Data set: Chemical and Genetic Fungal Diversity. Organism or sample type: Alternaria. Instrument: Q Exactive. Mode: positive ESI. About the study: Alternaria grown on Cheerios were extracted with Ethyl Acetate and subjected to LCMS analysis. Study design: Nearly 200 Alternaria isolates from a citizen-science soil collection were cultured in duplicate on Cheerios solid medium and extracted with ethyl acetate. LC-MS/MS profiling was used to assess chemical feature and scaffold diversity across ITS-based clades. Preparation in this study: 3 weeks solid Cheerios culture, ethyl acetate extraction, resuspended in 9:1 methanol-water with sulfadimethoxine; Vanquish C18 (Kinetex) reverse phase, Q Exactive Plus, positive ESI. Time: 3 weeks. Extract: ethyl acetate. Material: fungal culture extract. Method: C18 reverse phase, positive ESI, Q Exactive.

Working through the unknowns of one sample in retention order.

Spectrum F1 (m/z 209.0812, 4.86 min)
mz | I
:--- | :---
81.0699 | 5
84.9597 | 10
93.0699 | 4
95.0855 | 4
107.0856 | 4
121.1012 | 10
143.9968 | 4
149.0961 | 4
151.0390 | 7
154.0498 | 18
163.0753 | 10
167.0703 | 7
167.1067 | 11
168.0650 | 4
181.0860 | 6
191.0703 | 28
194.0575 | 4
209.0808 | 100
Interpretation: Mass differences fit H2O to 191.0703, CO to 181.0860, C2H2O to 167.0703, CH2O2 to 163.0753. Fragments with one fitting formula: 154.0498 C7H8NO3+, 149.0961 C10H13O+, 121.1012 C9H13+, 107.0856 C8H11+, 95.0855 C7H11+, 93.0699 C7H9+, 81.0699 C6H9+. Formula: undetermined. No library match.

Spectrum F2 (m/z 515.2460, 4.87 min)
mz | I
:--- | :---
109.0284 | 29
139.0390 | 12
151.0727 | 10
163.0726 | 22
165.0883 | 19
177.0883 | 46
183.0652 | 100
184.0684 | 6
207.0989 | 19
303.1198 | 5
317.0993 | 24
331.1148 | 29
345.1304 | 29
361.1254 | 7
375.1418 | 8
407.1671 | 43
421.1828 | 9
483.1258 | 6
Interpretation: Fragments with one fitting formula: 139.0390 C7H7O3+, 109.0284 C6H5O2+. Formula: undetermined. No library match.

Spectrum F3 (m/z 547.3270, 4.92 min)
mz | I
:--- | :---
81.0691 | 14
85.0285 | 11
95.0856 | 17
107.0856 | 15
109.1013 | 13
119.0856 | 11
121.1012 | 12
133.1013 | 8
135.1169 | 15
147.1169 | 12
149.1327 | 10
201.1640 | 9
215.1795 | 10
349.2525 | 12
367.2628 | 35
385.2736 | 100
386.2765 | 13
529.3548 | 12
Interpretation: Ion C31H47O8+, likely [M+H]+ of C31H46O8; structure open.
Peaks: 81.0691: C6H9+; 85.0285: C4H5O2+; 95.0856: C7H11+; 107.0856: C8H11+; 109.1013: C8H13+; 119.0856: C9H11+; 121.1012: C9H13+; 133.1013: C10H13+; 135.1169: C10H15+; 147.1169: C11H15+; 149.1327: C11H17+; 201.1640: C15H21+; 215.1795: C16H23+; 349.2525: C25H33O+ loss of C6H14O7; 367.2628: C25H35O2+ loss of C6H12O6; 385.2736: C25H37O3+ loss of C6H10O5

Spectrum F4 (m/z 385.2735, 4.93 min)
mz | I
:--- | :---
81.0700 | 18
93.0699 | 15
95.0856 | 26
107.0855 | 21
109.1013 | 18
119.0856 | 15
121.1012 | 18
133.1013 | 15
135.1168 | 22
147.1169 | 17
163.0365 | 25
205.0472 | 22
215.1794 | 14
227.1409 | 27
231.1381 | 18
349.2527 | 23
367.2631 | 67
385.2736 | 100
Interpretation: Tentatively terpestacin, CC1=CCC2(C)C(=O)C(O)=C(C(C)CO)C2CC=C(C)C(O)CCC(C)=CCC1 (C25H38O4, [M+H-H2O]+).
Ranked candidates: terpestacin, CC1=CCC2(C)C(=O)C(O)=C(C(C)CO)C2CC=C(C)C(O)CCC(C)=CCC1 as [M+H-H2O]+: 58%; C=C(C)C1CCC2(C)CCC3(C)CC4C(C(=O)C(O)C4C)C(C=O)=CCC3C12 as [M+H]+: 3%; something else: 39%
Peaks: 81.0700: C6H9+; 93.0699: C7H9+; 95.0856: C7H11+; 107.0855: C8H11+; 109.1013: C8H13+; 119.0856: C9H11+; 121.1012: C9H13+; 133.1013: C10H13+; 135.1168: C10H15+; 147.1169: C11H15+; 215.1794: C16H23+ loss of C9H14O3; 231.1381: C15H19O2+ loss of C10H18O; 349.2527: C25H33O+ loss of 2 H2O; 367.2631: C25H35O2+ loss of H2O; 385.2736: C25H37O3+ precursor

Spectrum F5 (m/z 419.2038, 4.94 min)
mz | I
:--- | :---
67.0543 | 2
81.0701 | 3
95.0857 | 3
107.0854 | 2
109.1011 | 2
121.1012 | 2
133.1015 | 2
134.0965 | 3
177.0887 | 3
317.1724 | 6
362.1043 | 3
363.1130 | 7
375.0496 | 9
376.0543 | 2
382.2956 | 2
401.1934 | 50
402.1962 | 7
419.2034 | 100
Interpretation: Ion C21H32NaO7+, likely [M+Na]+ of C21H32O7; structure open.
Peaks: 67.0543: C5H7+; 81.0701: C6H9+; 95.0857: C7H11+; 109.1011: C8H13+; 121.1012: C9H13+; 177.0887: C9H14NaO2+; 317.1724: C17H26NaO4+ loss of C4H6O3; 401.1934: C21H30NaO6+ loss of H2O; 419.2034: C21H32NaO7+ precursor

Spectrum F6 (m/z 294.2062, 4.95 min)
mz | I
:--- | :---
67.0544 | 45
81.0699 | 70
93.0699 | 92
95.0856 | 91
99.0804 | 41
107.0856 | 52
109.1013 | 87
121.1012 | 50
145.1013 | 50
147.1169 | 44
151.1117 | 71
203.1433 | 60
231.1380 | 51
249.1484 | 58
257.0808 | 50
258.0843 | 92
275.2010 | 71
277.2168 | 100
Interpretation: Tentative composition C17H28NO3+. A better scan would help confirm this.
Peaks: 67.0544: C5H7+; 81.0699: C6H9+; 93.0699: C7H9+; 95.0856: C7H11+ loss of C10H17NO3; 99.0804: C6H11O+ loss of C11H17NO2; 107.0856: C8H11+ loss of C9H17NO3; 109.1013: C8H13+ loss of C9H15NO3; 121.1012: C9H13+ loss of C8H15NO3; 145.1013: C11H13+ loss of C6H15NO3; 147.1169: C11H15+ loss of C6H13NO3; 151.1117: C10H15O+ loss of C7H13NO2; 203.1433: C14H19O+ loss of C3H9NO2; 231.1380: C15H19O2+ loss of C2H9NO; 249.1484: C15H21O3+ loss of C2H7N

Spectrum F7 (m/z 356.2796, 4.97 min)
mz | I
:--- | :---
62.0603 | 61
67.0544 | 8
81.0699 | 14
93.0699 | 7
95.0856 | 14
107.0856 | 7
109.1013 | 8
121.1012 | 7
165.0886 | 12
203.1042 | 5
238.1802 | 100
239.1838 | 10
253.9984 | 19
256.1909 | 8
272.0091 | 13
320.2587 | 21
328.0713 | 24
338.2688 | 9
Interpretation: Ion C20H38NO4+, likely [M+H]+ of C20H37NO4; structure open. Class: Organonitrogen compounds.
Peaks: 62.0603: C2H8NO+; 67.0544: C5H7+; 81.0699: C6H9+; 93.0699: C7H9+; 95.0856: C7H11+; 107.0856: C8H11+; 109.1013: C8H13+; 121.1012: C9H13+; 238.1802: C14H24NO2+ loss of C6H14O2; 256.1909: C14H26NO3+ loss of C6H12O; 320.2587: C20H34NO2+ loss of 2 H2O; 338.2688: C20H36NO3+ loss of H2O

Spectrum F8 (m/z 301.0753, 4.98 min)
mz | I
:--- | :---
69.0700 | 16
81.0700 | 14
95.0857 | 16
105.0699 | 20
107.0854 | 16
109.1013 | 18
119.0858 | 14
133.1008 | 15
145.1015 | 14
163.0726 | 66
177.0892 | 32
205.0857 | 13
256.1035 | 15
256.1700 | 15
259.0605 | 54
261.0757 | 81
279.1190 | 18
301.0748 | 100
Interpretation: Tentative composition C18H15NaOP+. Another ion of the same compound would help confirm this.

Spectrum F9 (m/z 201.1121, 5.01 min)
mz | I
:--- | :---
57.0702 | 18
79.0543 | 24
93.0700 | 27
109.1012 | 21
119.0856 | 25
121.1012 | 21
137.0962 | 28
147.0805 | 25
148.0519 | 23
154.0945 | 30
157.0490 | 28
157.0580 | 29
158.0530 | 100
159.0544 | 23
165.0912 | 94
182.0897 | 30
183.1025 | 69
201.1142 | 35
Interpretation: Ion C10H17O4+, likely [M+H]+ of C10H16O4; structure open.
Peaks: 57.0702: C4H9+ loss of C6H8O4; 79.0543: C6H7+ loss of C4H10O4; 93.0700: C7H9+ loss of C3H8O4; 109.1012: C8H13+ loss of C2H4O4; 119.0856: C9H11+ loss of CH6O4; 121.1012: C9H13+ loss of CH4O4; 137.0962: C9H13O+ loss of CH2O2 + H2O; 147.0805: C10H11O+ loss of 3 H2O; 157.0490: C7H9O4+ loss of C3H8; 165.0912: C10H13O2+ loss of 2 H2O; 183.1025: C10H15O3+ loss of H2O; 201.1142: C10H17O4+ precursor

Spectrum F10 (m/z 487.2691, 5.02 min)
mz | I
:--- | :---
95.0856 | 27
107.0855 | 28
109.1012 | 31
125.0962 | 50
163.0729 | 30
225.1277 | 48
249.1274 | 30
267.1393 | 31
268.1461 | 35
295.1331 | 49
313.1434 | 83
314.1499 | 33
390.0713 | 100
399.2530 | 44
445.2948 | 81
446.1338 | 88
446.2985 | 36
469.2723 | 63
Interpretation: Tentative composition C28H39O7+.
Peaks: 95.0856: C7H11+; 107.0855: C8H11+; 109.1012: C8H13+; 125.0962: C8H13O+; 225.1277: C16H17O+; 249.1274: C18H17O+; 268.1461: C18H20O2+•; 295.1331: C19H19O3+ loss of C9H20O4; 313.1434: C19H21O4+ loss of C9H18O3; 399.2530: C25H35O4+ loss of C3H4O3

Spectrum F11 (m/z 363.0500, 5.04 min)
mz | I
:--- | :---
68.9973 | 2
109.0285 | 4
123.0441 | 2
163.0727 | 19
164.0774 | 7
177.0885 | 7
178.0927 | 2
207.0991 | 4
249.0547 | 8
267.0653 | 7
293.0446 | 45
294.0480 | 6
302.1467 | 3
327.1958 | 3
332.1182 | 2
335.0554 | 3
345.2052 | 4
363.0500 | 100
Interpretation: Fragments with one fitting formula: 123.0441 C7H7O2+, 109.0285 C6H5O2+. Formula: undetermined. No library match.

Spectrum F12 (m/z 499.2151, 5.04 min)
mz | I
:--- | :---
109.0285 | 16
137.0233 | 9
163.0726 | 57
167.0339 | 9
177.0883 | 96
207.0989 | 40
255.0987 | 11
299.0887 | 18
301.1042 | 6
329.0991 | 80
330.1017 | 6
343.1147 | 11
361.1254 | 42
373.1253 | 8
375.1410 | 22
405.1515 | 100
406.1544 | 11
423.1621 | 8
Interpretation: Fragments with one fitting formula: 109.0285 C6H5O2+. Formula: undetermined. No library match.

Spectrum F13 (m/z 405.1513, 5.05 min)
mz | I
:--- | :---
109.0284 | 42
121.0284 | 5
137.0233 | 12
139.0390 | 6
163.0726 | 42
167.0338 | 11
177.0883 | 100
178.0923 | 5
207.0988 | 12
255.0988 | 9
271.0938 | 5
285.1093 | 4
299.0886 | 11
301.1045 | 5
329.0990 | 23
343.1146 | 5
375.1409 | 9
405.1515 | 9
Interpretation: Fragments with one fitting formula: 139.0390 C7H7O3+, 109.0284 C6H5O2+. Formula candidates: C19H26NaO8+ (97% of fragment height). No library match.

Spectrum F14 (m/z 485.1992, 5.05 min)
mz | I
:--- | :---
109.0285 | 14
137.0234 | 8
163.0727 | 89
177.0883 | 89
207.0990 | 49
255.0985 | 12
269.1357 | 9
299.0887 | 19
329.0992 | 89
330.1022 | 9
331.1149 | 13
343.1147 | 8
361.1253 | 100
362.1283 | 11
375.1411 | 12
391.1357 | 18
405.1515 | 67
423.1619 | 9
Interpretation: Fragments with one fitting formula: 109.0285 C6H5O2+. Formula: undetermined. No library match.

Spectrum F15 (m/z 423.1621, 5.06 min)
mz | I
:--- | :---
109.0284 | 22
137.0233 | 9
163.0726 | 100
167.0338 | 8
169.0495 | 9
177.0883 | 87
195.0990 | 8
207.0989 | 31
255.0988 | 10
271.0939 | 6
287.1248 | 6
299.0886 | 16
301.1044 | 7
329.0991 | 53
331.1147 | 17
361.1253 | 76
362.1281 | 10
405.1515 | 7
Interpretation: Fragments with one fitting formula: 169.0495 C8H9O4+, 109.0284 C6H5O2+. Formula candidates: C19H28NaO9+ (89% of fragment height). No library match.
